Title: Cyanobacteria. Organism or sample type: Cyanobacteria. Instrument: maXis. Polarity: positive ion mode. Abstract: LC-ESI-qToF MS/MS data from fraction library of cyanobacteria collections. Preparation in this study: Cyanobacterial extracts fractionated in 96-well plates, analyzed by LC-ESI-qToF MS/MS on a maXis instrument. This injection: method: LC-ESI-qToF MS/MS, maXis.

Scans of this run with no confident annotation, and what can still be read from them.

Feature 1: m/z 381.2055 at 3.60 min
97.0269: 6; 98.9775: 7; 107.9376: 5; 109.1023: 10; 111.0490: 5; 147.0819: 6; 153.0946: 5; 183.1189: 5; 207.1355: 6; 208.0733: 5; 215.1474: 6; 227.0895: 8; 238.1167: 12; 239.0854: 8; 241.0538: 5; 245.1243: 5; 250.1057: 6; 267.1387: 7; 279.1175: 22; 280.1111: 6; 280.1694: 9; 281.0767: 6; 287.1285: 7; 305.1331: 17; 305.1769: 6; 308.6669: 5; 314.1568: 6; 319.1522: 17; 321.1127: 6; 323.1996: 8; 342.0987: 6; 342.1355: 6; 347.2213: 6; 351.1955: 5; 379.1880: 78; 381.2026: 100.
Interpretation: Tentative composition C22H30NaO4+. Another ion of the same compound would help confirm this.

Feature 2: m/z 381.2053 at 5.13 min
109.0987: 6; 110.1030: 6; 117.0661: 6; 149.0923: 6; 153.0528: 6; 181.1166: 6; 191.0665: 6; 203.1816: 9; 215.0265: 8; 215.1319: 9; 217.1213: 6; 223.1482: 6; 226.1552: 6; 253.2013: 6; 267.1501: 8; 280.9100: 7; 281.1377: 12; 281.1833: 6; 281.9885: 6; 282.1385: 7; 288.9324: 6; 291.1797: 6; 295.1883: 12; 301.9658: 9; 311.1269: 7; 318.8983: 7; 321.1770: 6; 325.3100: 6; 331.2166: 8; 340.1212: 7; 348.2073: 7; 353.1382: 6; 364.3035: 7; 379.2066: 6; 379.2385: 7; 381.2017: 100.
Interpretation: Tentative composition C22H30NaO4+. Another ion of the same compound would help confirm this.

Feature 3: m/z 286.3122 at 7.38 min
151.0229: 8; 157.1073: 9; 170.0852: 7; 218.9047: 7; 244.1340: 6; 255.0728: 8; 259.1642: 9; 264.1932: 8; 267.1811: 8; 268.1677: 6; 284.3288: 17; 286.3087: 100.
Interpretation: Tentative composition C18H40NO+. A better scan would help confirm this.

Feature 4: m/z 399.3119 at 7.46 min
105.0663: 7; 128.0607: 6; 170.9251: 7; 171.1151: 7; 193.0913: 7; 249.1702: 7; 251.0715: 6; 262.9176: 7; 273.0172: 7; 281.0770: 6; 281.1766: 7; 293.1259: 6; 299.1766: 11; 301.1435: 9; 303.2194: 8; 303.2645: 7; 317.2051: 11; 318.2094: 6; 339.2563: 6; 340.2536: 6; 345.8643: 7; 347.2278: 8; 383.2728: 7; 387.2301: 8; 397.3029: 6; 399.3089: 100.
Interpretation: Tentative composition C21H44NaO5+. Another ion of the same compound would help confirm this.

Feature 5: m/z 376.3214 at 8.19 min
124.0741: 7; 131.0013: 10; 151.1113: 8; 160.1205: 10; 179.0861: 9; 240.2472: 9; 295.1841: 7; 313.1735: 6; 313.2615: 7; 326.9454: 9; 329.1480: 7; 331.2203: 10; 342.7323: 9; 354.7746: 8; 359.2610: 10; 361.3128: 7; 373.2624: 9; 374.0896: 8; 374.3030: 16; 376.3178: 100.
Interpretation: Ion formula C24H42NO2+; adduct and structure open. A better scan would help confirm this.

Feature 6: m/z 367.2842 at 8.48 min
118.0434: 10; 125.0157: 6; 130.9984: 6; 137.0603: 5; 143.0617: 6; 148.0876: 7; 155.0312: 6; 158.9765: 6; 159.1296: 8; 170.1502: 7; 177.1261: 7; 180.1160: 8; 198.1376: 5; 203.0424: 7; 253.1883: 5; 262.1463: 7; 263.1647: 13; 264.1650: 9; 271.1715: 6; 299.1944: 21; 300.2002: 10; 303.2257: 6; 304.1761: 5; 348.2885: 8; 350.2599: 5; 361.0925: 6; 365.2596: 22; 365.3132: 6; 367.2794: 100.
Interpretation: Tentative composition C22H39O4+. Another ion of the same compound would help confirm this.

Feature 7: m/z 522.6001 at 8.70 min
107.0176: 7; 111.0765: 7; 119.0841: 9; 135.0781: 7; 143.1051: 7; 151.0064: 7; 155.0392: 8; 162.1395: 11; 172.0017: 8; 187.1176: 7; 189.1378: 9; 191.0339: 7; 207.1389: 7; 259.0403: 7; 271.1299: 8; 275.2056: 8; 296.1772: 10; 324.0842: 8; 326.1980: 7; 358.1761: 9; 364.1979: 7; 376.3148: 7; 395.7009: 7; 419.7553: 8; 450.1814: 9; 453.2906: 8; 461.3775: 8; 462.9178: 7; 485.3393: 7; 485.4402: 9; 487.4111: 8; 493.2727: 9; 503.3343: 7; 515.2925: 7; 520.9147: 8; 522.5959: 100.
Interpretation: Tentative composition C36H76N+. A better scan would help confirm this.

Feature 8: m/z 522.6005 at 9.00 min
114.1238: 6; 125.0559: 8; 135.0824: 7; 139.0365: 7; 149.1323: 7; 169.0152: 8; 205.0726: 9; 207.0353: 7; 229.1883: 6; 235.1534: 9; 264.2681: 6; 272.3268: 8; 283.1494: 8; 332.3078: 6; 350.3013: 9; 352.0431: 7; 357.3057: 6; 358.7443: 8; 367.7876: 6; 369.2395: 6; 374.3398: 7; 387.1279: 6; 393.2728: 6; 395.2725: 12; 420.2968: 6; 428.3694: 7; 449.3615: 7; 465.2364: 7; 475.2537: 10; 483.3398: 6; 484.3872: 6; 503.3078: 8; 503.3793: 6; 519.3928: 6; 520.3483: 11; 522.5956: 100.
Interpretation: Tentative composition C36H76N+. A better scan would help confirm this.

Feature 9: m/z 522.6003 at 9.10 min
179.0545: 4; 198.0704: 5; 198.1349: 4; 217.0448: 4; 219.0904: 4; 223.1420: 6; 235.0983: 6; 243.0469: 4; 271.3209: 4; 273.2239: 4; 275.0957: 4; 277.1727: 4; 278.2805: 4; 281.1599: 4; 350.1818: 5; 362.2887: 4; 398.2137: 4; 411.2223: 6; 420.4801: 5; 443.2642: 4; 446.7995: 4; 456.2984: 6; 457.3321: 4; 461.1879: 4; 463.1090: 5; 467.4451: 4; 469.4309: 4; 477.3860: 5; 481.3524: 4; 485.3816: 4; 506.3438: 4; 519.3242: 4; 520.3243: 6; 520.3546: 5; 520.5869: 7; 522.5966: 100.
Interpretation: Tentative composition C36H76N+. A better scan would help confirm this.

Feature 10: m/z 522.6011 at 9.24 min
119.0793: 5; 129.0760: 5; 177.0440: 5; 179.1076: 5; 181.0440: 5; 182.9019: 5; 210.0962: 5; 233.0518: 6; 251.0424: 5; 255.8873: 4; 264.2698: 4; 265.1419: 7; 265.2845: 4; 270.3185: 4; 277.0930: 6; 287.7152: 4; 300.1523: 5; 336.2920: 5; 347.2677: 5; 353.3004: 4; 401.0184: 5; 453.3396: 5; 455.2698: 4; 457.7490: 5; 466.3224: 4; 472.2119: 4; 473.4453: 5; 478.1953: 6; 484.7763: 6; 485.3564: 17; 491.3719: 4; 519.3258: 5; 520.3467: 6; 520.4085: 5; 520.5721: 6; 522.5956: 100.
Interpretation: Tentative composition C36H76N+. A better scan would help confirm this.

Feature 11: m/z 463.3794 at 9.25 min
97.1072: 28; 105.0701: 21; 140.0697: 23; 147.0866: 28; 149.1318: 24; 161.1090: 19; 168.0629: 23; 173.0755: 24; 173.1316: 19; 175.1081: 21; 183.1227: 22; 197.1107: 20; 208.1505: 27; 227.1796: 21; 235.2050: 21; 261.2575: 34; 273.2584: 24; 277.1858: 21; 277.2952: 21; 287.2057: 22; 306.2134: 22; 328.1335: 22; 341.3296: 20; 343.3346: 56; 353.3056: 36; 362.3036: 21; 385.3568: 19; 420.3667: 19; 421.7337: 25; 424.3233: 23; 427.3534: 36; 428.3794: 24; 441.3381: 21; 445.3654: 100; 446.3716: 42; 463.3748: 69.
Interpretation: Precursor loses H2O to 445.3654, 2 H2O to 427.3534. Main product ions: 445.3654 C29H49O3+, 427.3534 C29H47O2+, 353.3056 C22H41O3+, 343.3346 C25H43+, 261.2575 C19H33+, 149.1318 C11H17+. Tentative composition C29H51O4+. Much of the strong signal is not assigned to this ion.

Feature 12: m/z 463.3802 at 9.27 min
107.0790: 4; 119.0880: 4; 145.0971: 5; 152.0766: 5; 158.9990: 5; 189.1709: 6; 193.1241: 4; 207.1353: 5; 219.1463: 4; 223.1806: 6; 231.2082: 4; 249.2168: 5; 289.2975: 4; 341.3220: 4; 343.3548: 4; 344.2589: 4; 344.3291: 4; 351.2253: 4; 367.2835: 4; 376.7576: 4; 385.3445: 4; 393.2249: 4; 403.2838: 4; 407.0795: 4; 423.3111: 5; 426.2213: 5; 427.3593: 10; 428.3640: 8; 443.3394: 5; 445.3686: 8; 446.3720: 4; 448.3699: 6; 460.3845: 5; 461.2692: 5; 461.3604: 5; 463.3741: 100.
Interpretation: Precursor loses H2O to 445.3686, 2 H2O to 427.3593. Tentative composition C29H51O4+. A better scan would help confirm this.

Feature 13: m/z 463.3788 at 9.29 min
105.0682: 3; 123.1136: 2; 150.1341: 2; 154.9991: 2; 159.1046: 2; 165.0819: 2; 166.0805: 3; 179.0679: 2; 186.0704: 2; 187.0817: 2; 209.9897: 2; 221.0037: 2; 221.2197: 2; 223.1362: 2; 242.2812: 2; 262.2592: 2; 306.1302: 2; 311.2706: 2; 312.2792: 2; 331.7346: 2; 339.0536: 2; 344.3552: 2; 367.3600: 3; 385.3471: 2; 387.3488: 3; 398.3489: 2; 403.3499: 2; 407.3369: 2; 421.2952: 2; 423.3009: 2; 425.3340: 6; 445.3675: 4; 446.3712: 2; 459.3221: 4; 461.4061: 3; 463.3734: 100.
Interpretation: Precursor loses H2O to 445.3675. Tentative composition C29H51O4+. A better scan would help confirm this.

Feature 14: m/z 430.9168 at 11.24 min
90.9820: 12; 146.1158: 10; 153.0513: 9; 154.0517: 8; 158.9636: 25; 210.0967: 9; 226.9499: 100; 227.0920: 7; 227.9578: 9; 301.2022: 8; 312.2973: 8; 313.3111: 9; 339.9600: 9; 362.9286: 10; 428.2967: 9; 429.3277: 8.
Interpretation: Likely inorganic or metal-containing ion. Estimated probability 0.80.

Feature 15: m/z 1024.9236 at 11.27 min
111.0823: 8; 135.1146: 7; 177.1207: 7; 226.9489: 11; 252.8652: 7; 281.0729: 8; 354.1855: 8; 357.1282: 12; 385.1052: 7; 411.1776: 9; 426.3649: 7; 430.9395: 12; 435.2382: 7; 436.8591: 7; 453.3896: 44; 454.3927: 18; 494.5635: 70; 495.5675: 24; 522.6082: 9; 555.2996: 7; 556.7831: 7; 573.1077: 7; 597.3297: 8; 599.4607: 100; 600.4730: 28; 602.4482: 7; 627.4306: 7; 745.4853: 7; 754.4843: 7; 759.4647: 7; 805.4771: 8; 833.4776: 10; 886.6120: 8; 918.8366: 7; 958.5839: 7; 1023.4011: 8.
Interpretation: Tentative composition C66H122NO6+. Estimated probability 0.58.

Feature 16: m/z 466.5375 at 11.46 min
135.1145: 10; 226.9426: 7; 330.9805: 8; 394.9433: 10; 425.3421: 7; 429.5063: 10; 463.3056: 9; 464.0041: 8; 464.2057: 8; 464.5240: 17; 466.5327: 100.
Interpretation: Tentative composition C32H68N+. A better scan would help confirm this.
